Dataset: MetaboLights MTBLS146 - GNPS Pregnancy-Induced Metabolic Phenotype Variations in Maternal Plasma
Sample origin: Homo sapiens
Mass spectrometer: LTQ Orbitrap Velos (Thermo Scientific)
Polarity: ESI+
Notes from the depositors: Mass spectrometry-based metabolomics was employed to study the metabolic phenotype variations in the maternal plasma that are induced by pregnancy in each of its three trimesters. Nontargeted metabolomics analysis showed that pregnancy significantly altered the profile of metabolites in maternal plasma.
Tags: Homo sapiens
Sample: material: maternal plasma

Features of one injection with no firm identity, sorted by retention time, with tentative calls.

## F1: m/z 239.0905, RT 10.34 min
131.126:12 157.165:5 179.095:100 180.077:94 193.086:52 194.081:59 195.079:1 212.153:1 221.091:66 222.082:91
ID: Tentative composition C12H15O5+. This scan alone may not settle the call. Much of the strong signal is not assigned to this ion.

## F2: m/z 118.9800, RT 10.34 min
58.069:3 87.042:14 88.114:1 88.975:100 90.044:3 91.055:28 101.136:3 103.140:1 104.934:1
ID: Likely inorganic or metal-containing ion. This scan alone may not settle the call.

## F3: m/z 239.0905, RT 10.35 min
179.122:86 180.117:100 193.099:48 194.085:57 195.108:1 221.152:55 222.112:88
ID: Tentative composition C12H15O5+. This scan alone may not settle the call. Much of the strong signal is not assigned to this ion.

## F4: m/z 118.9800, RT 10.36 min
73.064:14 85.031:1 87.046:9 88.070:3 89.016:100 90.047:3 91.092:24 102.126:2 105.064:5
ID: Likely inorganic or metal-containing ion. This scan alone may not settle the call.

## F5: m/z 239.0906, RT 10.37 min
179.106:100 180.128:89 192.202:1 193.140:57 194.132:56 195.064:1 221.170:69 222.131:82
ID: Composition C12H15O5+; not identified further. This scan alone may not settle the call. Much of the strong signal is not assigned to this ion.

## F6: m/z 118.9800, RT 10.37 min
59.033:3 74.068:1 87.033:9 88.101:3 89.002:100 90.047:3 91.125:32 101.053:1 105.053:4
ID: Likely inorganic or metal-containing ion. This scan alone may not settle the call.

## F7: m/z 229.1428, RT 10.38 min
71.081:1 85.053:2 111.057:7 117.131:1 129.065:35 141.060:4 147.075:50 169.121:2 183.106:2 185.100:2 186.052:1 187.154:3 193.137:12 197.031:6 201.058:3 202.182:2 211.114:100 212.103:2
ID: Tentative composition C12H21O4+. This scan alone may not settle the call. Much of the strong signal is not assigned to this ion.

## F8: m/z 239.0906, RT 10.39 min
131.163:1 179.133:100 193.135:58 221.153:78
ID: Tentative composition C12H15O5+. This scan alone may not settle the call. Much of the strong signal is not assigned to this ion.

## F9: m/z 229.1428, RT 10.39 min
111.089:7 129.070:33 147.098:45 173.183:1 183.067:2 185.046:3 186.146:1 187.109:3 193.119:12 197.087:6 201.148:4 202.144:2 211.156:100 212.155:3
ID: Tentative composition C12H21O4+. This scan alone may not settle the call. Much of the strong signal is not assigned to this ion.

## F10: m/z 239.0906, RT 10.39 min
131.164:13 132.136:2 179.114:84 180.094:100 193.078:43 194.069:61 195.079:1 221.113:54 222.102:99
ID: Tentative composition C12H15O5+. This scan alone may not settle the call. Much of the strong signal is not assigned to this ion.

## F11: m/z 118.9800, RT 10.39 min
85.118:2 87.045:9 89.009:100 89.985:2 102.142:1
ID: Likely inorganic or metal-containing ion. This scan alone may not settle the call.

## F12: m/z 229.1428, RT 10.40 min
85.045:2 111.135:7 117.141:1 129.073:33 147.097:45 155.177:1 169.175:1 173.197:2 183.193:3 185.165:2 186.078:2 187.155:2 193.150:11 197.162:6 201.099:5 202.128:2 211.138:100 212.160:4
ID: Tentative composition C12H21O4+. This scan alone may not settle the call. Much of the strong signal is not assigned to this ion.

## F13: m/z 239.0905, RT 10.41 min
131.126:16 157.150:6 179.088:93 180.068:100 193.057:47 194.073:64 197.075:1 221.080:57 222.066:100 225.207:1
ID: Tentative composition C12H15O5+. This scan alone may not settle the call. Much of the strong signal is not assigned to this ion.

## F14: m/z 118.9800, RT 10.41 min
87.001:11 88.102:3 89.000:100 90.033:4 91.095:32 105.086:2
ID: Likely inorganic or metal-containing ion. This scan alone may not settle the call.

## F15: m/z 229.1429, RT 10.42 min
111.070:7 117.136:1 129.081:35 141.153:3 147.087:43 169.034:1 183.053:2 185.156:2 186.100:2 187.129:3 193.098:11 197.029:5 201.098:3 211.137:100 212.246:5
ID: Tentative composition C12H21O4+. This scan alone may not settle the call. Much of the strong signal is not assigned to this ion.

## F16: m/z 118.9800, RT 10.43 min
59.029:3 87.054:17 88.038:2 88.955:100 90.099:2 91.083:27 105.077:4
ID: Likely inorganic or metal-containing ion. This scan alone may not settle the call.

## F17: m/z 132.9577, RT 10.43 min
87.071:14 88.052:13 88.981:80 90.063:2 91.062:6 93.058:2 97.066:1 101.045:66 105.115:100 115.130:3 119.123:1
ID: Likely inorganic or metal-containing ion. This scan alone may not settle the call.

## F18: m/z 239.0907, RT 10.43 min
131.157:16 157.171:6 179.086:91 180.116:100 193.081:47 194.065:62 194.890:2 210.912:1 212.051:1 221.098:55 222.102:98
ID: Tentative composition C12H15O5+. This scan alone may not settle the call. Much of the strong signal is not assigned to this ion.

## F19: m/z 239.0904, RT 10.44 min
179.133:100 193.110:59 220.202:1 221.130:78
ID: Tentative composition C12H15O5+. This scan alone may not settle the call. Much of the strong signal is not assigned to this ion.

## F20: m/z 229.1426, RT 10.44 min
83.060:3 85.118:1 111.150:5 129.049:36 141.114:6 147.044:47 155.103:1 173.154:1 183.134:2 185.229:2 186.157:1 187.129:3 193.164:13 197.117:3 201.162:3 202.146:1 211.135:100[C12H19O3+] 212.216:5
ID: Ion C12H21O4+, likely [M+H]+ of C12H20O4; structure open. This scan alone may not settle the call.

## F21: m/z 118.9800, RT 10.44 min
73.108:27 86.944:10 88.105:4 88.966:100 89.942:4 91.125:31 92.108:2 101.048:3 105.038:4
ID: Likely inorganic or metal-containing ion. This scan alone may not settle the call.

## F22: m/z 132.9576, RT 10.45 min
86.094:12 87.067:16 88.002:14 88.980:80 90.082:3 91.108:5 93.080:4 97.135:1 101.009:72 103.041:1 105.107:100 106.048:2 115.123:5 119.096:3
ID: Likely inorganic or metal-containing ion. This scan alone may not settle the call.

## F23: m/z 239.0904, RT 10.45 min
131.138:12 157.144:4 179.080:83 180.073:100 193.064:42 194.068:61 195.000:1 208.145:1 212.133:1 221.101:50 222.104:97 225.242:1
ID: Composition C12H15O5+; not identified further. This scan alone may not settle the call. Much of the strong signal is not assigned to this ion.

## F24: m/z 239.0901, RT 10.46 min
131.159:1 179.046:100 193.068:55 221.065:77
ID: Tentative composition C12H15O5+. This scan alone may not settle the call. Much of the strong signal is not assigned to this ion.

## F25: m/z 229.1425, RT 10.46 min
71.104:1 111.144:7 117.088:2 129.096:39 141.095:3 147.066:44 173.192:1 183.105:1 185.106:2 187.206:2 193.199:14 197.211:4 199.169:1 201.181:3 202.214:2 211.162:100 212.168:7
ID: Composition C12H21O4+; not identified further. This scan alone may not settle the call. Much of the strong signal is not assigned to this ion.
